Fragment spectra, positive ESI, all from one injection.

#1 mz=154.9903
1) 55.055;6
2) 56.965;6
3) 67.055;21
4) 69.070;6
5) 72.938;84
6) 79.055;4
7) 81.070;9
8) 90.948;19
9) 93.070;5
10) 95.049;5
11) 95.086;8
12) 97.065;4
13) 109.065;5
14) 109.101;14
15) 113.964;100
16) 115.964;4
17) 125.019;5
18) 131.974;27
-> Reads as iron adduct ion (FeC4H7N2O+). Retention time: 7.1 min.

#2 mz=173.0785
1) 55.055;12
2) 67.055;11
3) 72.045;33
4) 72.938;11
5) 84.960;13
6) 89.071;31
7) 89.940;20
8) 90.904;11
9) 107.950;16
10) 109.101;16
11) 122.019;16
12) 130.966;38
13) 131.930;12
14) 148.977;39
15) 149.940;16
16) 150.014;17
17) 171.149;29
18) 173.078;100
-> No confident match or formula. Retention time: 7.1 min.

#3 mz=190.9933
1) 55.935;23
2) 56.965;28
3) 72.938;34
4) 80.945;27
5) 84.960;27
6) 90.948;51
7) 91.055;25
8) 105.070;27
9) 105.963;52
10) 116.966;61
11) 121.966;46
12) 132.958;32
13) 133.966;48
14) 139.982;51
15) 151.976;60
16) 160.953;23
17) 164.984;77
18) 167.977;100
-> Reads as inorganic or metal-containing ion. Retention time: 7.1 min.

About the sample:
Acquired on: Q Exactive Plus
Preparation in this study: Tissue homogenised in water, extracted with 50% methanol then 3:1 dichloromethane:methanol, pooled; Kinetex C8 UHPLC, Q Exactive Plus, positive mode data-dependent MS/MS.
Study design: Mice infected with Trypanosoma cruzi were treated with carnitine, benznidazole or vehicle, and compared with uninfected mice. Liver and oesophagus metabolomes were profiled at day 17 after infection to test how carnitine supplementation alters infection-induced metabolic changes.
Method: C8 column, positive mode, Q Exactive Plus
Run type: pooled QC
Title: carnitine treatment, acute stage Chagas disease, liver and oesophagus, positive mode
Keywords: Chagas disease, treatment, carnitine, benznidazole, liver, oesophagus
MassIVE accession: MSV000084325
